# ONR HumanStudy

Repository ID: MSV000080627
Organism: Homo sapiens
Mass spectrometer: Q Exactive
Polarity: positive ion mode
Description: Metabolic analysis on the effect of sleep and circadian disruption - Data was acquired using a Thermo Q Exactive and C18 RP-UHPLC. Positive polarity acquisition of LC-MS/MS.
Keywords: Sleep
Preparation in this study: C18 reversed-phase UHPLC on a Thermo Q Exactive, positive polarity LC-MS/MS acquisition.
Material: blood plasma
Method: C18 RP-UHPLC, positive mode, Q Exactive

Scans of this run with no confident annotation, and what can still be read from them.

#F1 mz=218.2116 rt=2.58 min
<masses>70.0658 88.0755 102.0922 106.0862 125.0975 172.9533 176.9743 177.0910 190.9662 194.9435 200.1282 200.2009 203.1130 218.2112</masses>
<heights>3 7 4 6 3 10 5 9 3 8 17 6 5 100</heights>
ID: Tentative composition C12H28NO2+. This scan alone may not settle the call.

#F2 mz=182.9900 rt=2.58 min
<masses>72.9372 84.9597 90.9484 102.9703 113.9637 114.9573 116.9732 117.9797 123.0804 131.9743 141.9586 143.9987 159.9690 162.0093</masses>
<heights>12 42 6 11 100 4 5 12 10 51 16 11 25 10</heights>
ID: Reads as inorganic or metal-containing ion. Estimated probability 0.80.

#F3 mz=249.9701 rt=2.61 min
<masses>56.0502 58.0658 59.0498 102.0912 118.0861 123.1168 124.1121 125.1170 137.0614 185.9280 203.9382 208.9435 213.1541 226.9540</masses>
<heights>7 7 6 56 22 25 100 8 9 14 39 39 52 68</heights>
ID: Reads as inorganic or metal-containing ion. This scan alone may not settle the call. Estimated probability 0.78.
